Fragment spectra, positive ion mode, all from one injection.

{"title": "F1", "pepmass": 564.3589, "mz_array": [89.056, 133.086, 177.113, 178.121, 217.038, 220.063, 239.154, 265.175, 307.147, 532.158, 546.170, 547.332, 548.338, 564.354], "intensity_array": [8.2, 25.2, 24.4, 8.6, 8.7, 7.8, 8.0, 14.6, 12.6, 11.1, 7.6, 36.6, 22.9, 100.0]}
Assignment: The ion is C24H54NO13+. This scan alone may not settle the call. RT 170 s.

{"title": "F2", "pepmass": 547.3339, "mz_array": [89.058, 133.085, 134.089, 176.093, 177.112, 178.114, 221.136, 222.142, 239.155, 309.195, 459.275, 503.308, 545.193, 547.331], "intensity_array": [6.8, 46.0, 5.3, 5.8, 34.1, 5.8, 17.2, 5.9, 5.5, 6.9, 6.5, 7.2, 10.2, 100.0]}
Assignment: [M+H]+ of C24H50O13; best candidate, uncertain: dodecaethylene glycol, OCCOCCOCCOCCOCCOCCOCCOCCOCCOCCOCCOCCO. Estimated probability 0.56. RT 171 s.
Annotated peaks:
  547.331: precursor
  503.308: C22H47O12+ loss of C2H4O
  221.136: C10H21O5+
  177.112: C8H17O4+
  133.085: C6H13O3+
Chance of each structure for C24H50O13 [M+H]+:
  dodecaethylene glycol, OCCOCCOCCOCCOCCOCCOCCOCCOCCOCCOCCOCCO 0.56
  OCCOCCOCCOCCOCCOCCCCOCCOCCOCCOCCOCCOO 0.15
  not listed 0.29

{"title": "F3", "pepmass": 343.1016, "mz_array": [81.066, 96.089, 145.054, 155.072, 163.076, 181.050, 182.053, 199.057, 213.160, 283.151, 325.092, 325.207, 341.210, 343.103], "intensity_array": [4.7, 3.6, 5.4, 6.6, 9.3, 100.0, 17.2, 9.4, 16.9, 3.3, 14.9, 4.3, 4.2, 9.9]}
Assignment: Ion C15H19O9+, likely [M+H]+ of C15H18O9; structure open. This scan alone may not settle the call. Estimated probability 0.73. RT 171 s.
Annotated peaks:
  343.103: precursor
  325.092: C15H17O8+ loss of H2O
  181.050: C9H9O4+
  163.076: C10H11O2+

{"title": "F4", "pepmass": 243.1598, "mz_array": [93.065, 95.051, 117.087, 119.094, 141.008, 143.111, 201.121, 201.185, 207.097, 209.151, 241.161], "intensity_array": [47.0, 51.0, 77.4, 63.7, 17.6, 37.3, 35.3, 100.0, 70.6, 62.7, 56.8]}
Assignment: Best ion formula, uncertain: C13H23O4+. This scan alone may not settle the call. Much of the strong signal is not assigned to this ion. RT 172 s.

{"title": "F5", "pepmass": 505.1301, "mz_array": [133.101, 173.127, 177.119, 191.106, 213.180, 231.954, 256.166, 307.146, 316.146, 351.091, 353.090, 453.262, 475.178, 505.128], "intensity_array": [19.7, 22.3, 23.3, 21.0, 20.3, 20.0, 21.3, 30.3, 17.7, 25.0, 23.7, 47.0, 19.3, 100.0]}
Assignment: Best ion formula, uncertain: C22H26NaO12+. This scan alone may not settle the call. RT 173 s.

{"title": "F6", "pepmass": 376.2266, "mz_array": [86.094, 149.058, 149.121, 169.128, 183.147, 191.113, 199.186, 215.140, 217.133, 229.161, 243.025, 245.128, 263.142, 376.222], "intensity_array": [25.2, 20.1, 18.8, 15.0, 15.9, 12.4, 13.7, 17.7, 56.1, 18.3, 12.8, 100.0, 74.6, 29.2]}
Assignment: Best ion formula, uncertain: C17H34N3O4S+. RT 174 s.

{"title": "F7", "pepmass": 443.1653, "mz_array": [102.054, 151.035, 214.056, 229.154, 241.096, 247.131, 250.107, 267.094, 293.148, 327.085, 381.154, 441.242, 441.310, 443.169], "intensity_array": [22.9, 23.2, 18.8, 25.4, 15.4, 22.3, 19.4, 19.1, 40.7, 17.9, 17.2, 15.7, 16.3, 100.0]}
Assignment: Best ion formula, uncertain: C22H28NaO8+. This scan alone may not settle the call. Much of the strong signal is not assigned to this ion. RT 174 s.

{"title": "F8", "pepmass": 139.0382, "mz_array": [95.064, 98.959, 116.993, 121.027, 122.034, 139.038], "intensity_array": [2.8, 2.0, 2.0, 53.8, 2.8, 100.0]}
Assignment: Ion C7H7O3+, likely [M+H]+ of C7H6O3; structure open. Estimated probability 0.86. RT 176 s.
Annotated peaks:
  139.038: precursor
  121.027: C7H5O2+ loss of H2O
Chance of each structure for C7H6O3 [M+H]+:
  Salicylic acid, O=C(O)c1ccccc1O 0.30
  4-Hydroxybenzoic acid, O=C(O)c1ccc(O)cc1 0.08
  3-Hydroxytropolone, O=c1ccccc(O)c1O 0.04
  2,4-Dihydroxybenzaldehyde, O=Cc1ccc(O)cc1O 0.03
  not listed 0.55

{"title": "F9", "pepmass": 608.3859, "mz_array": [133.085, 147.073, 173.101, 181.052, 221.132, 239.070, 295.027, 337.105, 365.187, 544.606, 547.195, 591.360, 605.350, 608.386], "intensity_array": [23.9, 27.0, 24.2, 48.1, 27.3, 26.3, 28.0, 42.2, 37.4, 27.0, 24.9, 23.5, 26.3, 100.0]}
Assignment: The ion is C26H58NO14+. This scan alone may not settle the call. Much of the strong signal is not assigned to this ion. RT 177 s.

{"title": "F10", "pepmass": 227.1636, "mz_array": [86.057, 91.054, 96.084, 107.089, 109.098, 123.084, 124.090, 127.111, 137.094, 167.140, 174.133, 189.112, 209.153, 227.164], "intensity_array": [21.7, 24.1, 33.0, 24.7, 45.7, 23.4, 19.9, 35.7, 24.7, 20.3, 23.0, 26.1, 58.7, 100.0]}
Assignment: Ion C13H23O3+, likely [M+H]+ of C13H22O3; structure open. RT 178 s.

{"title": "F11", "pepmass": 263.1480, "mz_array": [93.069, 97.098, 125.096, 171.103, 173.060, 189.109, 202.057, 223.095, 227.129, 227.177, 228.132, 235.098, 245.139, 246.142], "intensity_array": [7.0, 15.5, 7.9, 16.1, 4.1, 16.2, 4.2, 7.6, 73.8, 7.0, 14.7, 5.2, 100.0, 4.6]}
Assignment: Ion C12H23O6+, likely [M+H]+ of C12H22O6; structure open. Class: Hydroxy acids and derivatives. This scan alone may not settle the call. Estimated probability 0.90. RT 179 s.
Annotated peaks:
  245.139: C12H21O5+ loss of H2O
  227.129: C12H19O4+ loss of 2 H2O
  125.096: C8H13O+
  93.069: C7H9+

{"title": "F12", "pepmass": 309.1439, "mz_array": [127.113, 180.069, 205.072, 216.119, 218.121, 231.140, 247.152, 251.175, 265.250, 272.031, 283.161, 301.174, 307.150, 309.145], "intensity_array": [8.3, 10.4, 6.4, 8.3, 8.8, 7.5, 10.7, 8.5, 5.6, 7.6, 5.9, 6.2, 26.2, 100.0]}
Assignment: Best ion formula, uncertain: C15H21N2O5+. This scan alone may not settle the call. RT 180 s.

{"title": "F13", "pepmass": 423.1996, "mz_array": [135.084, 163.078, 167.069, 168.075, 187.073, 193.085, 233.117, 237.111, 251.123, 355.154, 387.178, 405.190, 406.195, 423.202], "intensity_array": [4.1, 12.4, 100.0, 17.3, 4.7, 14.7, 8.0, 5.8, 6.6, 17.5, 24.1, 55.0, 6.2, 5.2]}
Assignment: [M+H]+ of C22H30O8; best candidate, uncertain: 5,5'-Dimethoxysecoisolariciresinol, COc1cc(CC(CO)C(CO)Cc2cc(OC)c(O)c(OC)c2)cc(OC)c1O. Estimated probability 0.55. RT 181 s.
Annotated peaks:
  423.202: precursor
  405.190: C22H29O7+ loss of H2O
  387.178: C22H27O6+ loss of 2 H2O
  355.154: C21H23O5+ loss of CH8O3
  237.111: C13H17O4+
  233.117: C14H17O3+
  193.085: C11H13O3+
  167.069: C9H11O3+
Chance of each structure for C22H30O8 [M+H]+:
  5,5'-Dimethoxysecoisolariciresinol, COc1cc(CC(CO)C(CO)Cc2cc(OC)c(O)c(OC)c2)cc(OC)c1O 0.55
  not listed 0.45

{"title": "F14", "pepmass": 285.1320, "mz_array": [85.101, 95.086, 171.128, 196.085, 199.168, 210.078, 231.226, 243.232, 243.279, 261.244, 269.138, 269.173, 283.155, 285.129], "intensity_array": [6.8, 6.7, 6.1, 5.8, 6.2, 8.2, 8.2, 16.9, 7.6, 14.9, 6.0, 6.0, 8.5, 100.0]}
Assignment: Best ion formula, uncertain: C12H22NaO6+. This ion alone may not settle the call. RT 181 s.

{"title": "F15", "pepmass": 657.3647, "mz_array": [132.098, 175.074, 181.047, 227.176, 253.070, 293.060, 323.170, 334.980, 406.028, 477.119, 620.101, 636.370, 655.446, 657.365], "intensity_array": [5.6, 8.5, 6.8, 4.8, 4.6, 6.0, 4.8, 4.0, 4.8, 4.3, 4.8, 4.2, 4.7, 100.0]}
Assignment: Best ion formula, uncertain: C28H58NaO15+. This ion alone may not settle the call. RT 181 s.

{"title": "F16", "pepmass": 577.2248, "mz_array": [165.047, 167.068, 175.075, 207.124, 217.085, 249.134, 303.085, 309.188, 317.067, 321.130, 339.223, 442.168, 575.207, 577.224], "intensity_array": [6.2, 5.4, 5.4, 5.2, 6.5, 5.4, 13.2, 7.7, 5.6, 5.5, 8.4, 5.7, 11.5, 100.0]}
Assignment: Best ion formula, uncertain: C27H38NaO12+. This scan alone may not settle the call. RT 181 s.

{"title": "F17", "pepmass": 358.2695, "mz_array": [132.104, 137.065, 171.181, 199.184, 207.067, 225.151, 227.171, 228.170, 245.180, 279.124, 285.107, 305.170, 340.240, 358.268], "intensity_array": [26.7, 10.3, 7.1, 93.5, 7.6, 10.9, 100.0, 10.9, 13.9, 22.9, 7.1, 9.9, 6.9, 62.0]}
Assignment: The ion is C18H36N3O4+. This scan alone may not settle the call. Much of the strong signal is not assigned to this ion. RT 182 s.

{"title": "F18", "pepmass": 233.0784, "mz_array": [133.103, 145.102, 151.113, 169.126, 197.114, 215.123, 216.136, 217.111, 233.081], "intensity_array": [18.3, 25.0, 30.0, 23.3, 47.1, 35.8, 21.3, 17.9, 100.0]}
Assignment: Best ion formula, uncertain: C13H13O4+. This scan alone may not settle the call. Much of the strong signal is not assigned to this ion. RT 183 s.

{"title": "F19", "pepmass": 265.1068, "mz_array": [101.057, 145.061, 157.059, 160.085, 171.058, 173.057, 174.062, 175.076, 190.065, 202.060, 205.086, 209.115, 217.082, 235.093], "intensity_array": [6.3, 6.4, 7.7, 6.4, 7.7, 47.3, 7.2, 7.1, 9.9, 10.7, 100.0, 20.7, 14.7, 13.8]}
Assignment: Best ion formula, uncertain: C14H17O5+. This scan alone may not settle the call. RT 183 s.

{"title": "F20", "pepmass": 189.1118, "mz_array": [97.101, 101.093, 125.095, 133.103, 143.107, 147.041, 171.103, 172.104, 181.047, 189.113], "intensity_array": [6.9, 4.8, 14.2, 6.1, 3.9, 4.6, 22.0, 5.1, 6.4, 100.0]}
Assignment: [M+H]+ of C9H16O4; best candidate, uncertain: Azelaic acid, O=C(O)CCCCCCCC(=O)O. Class: Fatty Acyls. Estimated probability 0.65. RT 184 s.
Annotated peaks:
  189.113: precursor
  171.103: C9H15O3+ loss of H2O
  143.107: C8H15O2+ loss of CH2O2
  125.095: C8H13O+ loss of CH2O2 + H2O
  97.101: C7H13+ loss of C2H4O4
Chance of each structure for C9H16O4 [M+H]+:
  Azelaic acid, O=C(O)CCCCCCCC(=O)O 0.65
  not listed 0.35

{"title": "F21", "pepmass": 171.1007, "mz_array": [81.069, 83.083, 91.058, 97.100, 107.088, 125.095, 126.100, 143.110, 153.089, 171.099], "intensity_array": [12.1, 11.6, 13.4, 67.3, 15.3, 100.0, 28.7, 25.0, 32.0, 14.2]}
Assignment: Ion C9H15O3+, likely [M+H]+ of C9H14O3; structure open. This scan alone may not settle the call. Estimated probability 0.75. RT 185 s.
Annotated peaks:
  125.095: C8H13O+ loss of CH2O2
  97.100: C7H13+ loss of C2H2O3
  81.069: C6H9+ loss of C3H6O3

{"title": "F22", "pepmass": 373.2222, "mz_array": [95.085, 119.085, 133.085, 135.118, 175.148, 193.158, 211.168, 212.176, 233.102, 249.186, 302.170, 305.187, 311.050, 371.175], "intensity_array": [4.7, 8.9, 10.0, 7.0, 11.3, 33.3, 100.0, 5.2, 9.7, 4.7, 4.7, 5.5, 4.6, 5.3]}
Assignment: [M+H]+ of C19H32O7; a weak lead is CC1=C(CCC(C)OC2OC(CO)C(O)C(O)C2O)C(C)(C)CC(=O)C1 or something close to it. Class: Fatty Acyls. Estimated probability 0.51. RT 187 s.
Annotated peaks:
  249.186: C16H25O2+
  233.102: C10H17O6+
  211.168: C13H23O2+
  193.158: C13H21O+
  175.148: C13H19+
  135.118: C10H15+
  133.085: C6H13O3+
  119.085: C9H11+
  95.085: C7H11+
Chance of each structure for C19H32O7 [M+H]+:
  CC1=C(CCC(C)OC2OC(CO)C(O)C(O)C2O)C(C)(C)CC(=O)C1 0.51
  not listed 0.49

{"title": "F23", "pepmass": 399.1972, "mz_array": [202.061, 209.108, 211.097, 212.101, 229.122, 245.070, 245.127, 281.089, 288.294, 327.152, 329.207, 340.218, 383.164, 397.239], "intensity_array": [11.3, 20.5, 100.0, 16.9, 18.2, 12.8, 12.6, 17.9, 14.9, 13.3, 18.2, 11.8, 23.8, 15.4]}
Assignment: The ion is C18H32NaO8+. This ion alone may not settle the call. RT 187 s.

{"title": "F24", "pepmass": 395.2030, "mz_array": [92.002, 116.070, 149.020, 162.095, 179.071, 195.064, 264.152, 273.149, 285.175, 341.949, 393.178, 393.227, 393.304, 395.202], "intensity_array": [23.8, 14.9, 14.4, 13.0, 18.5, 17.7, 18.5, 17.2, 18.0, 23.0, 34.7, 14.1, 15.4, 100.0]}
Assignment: The ion is C19H32NaO7+. This ion alone may not settle the call. RT 187 s.

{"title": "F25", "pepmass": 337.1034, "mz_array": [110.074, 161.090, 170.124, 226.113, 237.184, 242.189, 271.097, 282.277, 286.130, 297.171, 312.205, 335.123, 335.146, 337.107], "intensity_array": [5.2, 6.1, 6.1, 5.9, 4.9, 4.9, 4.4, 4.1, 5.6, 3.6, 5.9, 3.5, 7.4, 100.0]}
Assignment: Best ion formula, uncertain: C18H18NaO5+. This ion alone may not settle the call. RT 188 s.

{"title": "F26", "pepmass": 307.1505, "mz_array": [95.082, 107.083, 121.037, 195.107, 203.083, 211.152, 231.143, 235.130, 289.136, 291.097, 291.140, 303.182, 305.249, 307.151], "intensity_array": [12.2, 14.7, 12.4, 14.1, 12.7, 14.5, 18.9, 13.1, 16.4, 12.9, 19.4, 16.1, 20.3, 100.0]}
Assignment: Best ion formula, uncertain: C15H24NaO5+. This scan alone may not settle the call. RT 191 s.

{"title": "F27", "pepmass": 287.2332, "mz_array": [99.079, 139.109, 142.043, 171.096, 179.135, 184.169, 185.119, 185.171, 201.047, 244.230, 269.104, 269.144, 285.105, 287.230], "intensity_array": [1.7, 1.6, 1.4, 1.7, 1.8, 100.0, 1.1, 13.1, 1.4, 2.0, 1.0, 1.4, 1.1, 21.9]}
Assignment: [M+H]+ of C15H30N2O3, probably carboxymethyl-dimethyl-[3-(octanoylamino)propyl]azanium, CCCCCCCC(=O)NCCC[N+](C)(C)CC(=O)[O-]. This scan alone may not settle the call. Estimated probability 0.73. RT 193 s.
Annotated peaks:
  287.230: precursor
  184.169: C11H22NO+ from *CCCNC(=O)CCCCCCC
Chance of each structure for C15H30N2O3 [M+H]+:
  carboxymethyl-dimethyl-[3-(octanoylamino)propyl]azanium, CCCCCCCC(=O)NCCC[N+](C)(C)CC(=O)[O-] 0.73
  not listed 0.27

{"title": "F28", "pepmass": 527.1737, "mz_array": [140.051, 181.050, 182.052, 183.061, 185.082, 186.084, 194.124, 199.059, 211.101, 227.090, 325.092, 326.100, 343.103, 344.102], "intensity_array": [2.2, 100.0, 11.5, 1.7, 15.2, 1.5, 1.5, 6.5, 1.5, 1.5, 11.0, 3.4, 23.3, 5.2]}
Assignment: [M+H]+ of C24H30O13; a weak lead is COc1cc(C(=O)OCC2OC(Oc3cc(OC)c(OC)c(OC)c3)C(O)C(O)C2O)cc(OC)c1O or something close to it. Estimated probability 0.53. RT 193 s.
Annotated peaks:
  343.103: C15H19O9+
  325.092: C15H17O8+
  199.059: C9H11O5+
  185.082: C9H13O4+
  181.050: C9H9O4+
Chance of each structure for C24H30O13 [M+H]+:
  COc1cc(C(=O)OCC2OC(Oc3cc(OC)c(OC)c(OC)c3)C(O)C(O)C2O)cc(OC)c1O 0.12
  COc1cc(OC)c(OC2OC(COC(=O)c3cc(OC)c(O)c(OC)c3)C(O)C(O)C2O)c(OC)c1 (in silico) 0.04
  not listed 0.84

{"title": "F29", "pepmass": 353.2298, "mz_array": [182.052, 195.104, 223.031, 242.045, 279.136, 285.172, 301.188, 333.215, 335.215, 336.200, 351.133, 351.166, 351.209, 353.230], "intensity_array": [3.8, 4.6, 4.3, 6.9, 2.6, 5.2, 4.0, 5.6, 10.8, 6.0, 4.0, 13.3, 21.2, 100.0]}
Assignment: Best ion formula, uncertain: C20H33O5+. This scan alone may not settle the call. RT 194 s.

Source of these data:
Species: Homo sapiens
Instrument: maXis
Preparation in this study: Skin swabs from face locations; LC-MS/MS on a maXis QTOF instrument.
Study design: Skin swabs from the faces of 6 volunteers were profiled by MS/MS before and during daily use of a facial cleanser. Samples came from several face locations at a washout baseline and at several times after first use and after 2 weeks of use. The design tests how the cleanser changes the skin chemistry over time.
Material: facial skin swab
Time: day 14, 24 hours after use
Treatment: Colgate facial cleanser
Data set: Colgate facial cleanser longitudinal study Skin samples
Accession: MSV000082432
